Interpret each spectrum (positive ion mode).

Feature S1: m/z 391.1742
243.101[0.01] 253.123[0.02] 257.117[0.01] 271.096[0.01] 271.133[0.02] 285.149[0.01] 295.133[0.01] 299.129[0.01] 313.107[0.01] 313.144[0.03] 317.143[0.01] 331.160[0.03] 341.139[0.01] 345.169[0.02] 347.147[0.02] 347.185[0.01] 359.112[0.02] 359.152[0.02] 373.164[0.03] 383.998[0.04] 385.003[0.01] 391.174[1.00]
Ion C21H27O7+, likely [M+H]+ of C21H26O7; structure open. tR 400 s.

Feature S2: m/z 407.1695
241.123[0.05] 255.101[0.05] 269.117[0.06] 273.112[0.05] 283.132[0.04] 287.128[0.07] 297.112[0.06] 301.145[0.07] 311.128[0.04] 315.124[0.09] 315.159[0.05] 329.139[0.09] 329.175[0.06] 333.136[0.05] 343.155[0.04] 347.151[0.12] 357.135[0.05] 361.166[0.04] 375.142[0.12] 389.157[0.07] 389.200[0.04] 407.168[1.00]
Tentative composition C21H27O8+. This scan alone may not settle the call. tR 405 s.

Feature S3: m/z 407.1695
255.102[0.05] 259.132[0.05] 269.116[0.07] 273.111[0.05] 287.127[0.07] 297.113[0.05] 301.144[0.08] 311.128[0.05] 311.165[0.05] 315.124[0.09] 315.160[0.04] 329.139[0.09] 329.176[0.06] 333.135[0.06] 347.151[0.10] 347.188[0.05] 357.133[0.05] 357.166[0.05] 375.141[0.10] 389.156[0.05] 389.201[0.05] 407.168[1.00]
The ion is C21H27O8+. This scan alone may not settle the call. tR 409 s.

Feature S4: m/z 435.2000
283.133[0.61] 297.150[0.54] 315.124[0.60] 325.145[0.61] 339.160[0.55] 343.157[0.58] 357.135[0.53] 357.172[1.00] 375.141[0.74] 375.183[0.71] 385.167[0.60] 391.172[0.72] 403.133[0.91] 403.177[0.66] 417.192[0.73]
Tentative composition C23H31O8+. tR 410 s.

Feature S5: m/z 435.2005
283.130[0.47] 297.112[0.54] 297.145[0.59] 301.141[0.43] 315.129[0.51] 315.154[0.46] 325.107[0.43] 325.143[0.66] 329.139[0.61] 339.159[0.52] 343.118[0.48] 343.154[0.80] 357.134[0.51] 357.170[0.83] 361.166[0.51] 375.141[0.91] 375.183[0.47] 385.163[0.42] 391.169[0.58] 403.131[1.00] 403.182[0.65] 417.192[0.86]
The ion is C23H31O8+. This scan alone may not settle the call. tR 414 s.

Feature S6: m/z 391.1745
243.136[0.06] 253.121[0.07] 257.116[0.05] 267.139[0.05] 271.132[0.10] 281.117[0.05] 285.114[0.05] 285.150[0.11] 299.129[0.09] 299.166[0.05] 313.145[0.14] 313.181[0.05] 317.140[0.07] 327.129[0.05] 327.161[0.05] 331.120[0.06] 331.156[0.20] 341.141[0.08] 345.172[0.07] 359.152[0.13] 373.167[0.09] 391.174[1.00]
The ion is C21H27O7+. This scan alone may not settle the call. tR 414 s.

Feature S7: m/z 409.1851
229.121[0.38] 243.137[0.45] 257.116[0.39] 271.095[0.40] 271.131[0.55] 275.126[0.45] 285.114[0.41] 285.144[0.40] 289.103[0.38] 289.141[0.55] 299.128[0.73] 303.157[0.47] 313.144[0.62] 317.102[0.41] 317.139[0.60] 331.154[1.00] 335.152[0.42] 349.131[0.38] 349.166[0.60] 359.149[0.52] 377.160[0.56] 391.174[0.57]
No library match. No formula scored well. Losses from the precursor: H2O to 391.174, C6H12O6 to 229.121. tR 414 s.

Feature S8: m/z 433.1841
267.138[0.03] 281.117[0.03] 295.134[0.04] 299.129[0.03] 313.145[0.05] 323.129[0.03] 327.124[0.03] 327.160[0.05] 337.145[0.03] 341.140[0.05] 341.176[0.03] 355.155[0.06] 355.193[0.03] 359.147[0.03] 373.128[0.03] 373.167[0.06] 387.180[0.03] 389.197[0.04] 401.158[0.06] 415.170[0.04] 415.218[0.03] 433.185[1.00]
The ion is C23H29O8+. This scan alone may not settle the call. tR 424 s.

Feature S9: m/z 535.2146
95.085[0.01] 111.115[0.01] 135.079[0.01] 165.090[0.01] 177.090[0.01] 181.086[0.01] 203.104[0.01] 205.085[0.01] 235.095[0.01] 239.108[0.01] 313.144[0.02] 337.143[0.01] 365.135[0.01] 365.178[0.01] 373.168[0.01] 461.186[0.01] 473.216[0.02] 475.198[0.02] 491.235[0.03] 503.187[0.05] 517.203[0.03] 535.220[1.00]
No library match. No formula scored well. Losses from the precursor: H2O to 517.203, CH4O to 503.187. Low-mass fragments fit 95.085 C7H11+. tR 432 s.

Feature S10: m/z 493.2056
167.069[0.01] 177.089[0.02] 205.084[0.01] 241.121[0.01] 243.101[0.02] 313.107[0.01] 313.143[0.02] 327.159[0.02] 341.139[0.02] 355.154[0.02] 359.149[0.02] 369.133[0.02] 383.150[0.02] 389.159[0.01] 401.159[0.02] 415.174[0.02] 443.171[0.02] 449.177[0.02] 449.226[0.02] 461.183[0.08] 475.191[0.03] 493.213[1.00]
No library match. No formula scored well. Losses from the precursor: C6H12O6 to 313.143. tR 433 s.

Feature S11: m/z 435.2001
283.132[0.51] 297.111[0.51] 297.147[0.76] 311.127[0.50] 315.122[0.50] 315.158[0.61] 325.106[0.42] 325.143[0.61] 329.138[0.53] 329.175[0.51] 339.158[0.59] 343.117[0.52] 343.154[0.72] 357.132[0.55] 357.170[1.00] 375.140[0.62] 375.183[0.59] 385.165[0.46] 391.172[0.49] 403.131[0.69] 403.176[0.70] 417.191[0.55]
Ion C23H31O8+, likely [M+H]+ of C23H30O8; structure open. tR 433 s.
Annotated peaks: 283.132 C18H19O3+; 297.147 C19H21O3+; 315.122 C18H19O5+; 315.158 C19H23O4+; 325.143 C20H21O4+; 329.138 C19H21O5+; 329.175 C20H25O4+; 339.158 C21H23O4+; 343.154 C20H23O5+; 357.132 C20H21O6+; 391.172 C21H27O7+

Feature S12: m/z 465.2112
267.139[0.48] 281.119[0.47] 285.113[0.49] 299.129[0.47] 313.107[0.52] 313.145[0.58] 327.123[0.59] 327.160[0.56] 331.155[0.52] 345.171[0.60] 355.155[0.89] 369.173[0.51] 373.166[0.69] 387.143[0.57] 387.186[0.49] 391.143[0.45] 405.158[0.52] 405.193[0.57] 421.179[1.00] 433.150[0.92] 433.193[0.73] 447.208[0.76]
Tentative composition C24H33O9+. This scan alone may not settle the call. tR 435 s.

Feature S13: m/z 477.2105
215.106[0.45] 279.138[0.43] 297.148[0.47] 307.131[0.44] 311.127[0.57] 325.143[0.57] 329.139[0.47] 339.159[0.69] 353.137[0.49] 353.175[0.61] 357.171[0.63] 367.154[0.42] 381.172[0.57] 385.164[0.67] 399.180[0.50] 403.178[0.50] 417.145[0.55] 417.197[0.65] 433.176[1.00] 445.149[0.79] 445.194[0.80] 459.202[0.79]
Tentative composition C25H33O9+. tR 440 s.

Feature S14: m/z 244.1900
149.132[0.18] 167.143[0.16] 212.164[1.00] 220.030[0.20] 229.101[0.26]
Ion C13H26NO3+, likely [M+H]+ of C13H25NO3; structure open. tR 443 s.
Annotated peaks: 149.132 C11H17+; 167.143 C11H19O+; 212.164 C12H22NO2+

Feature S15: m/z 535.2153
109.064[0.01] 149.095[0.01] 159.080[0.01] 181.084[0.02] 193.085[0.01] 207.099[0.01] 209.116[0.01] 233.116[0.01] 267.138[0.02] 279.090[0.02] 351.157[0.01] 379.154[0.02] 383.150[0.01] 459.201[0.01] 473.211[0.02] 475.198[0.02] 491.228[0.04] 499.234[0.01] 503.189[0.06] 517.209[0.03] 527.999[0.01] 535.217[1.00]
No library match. No formula scored well. Low-mass fragments fit 109.064 C7H9O+. tR 449 s.

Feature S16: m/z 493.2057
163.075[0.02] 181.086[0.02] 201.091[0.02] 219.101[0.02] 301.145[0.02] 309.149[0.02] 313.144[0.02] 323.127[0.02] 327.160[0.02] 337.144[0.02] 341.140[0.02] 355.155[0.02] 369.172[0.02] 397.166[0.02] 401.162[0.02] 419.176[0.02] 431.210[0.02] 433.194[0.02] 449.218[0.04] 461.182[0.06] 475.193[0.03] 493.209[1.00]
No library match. No formula scored well. Losses from the precursor: H2O to 475.193. tR 452 s.

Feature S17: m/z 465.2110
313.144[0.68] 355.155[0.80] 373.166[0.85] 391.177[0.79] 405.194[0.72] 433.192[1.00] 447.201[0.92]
Tentative composition C24H33O9+. This scan alone may not settle the call. tR 453 s.

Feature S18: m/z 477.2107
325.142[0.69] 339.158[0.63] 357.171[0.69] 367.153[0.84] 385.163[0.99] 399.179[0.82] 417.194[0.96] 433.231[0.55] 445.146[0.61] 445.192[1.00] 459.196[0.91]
Ion C25H33O9+, likely [M+H]+ of C25H32O9; structure open. tR 455 s.

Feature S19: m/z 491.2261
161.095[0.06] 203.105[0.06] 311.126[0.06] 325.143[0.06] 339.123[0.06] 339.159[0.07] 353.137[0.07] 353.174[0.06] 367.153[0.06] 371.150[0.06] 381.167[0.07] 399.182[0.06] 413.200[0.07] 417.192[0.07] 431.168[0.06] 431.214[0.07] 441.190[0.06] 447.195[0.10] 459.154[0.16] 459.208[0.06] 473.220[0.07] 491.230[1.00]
Tentative composition C26H35O9+. tR 455 s.
Annotated peaks: 161.095 C11H13O+; 203.105 C13H15O2+; 311.126 C19H19O4+; 325.143 C20H21O4+; 339.159 C21H23O4+; 353.174 C22H25O4+; 381.167 C23H25O5+; 431.168 C23H27O8+; 441.190 C25H29O7+; 491.230 C26H35O9+ (precursor)
Possible structures for C26H34O9 [M+H]+ (probability): C=C1C(O)C2(O)OCC34C(CC5C(C)=CC(=O)C(OC)C5(C)C23)OC(=O)C(OC(=O)C(C)CC)C14 (0.10); other (0.90)

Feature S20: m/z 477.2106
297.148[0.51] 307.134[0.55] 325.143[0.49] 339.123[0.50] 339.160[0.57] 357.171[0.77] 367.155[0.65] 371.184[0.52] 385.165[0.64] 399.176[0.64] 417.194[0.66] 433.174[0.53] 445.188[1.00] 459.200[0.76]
Ion C25H33O9+, likely [M+H]+ of C25H32O9; structure open. tR 456 s.

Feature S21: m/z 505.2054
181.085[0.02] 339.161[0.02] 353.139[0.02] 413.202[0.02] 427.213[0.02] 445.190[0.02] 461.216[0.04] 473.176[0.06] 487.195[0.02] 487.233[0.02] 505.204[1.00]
Tentative composition C26H33O10+. This scan alone may not settle the call. tR 457 s.

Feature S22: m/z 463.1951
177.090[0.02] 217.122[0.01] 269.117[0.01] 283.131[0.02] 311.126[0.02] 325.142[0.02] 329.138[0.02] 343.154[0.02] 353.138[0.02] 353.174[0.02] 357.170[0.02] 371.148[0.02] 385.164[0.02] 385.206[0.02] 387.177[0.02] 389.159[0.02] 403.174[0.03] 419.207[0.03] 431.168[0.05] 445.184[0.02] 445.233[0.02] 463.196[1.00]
Ion C24H31O9+, likely [M+H]+ of C24H30O9; structure open. tR 457 s.
Annotated peaks: 177.090 C11H13O2+; 217.122 C14H17O2+; 269.117 C17H17O3+; 283.131 C18H19O3+; 311.126 C19H19O4+; 325.142 C20H21O4+; 353.138 C21H21O5+; 353.174 C22H25O4+; 371.148 C21H23O6+; 385.164 C22H25O6+; 387.177 C22H27O6+; 389.159 C21H25O7+; 403.174 C22H27O7+; 431.168 C23H27O8+; 445.184 C24H29O8+; 463.196 C24H31O9+ (precursor)

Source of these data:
Source given for the study: environmental samples
Instrument: Q Exactive
Setting: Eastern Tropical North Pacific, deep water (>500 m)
Material: deep seawater dissolved organic matter
Title: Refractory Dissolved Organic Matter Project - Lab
Keywords: dissolved organic matter
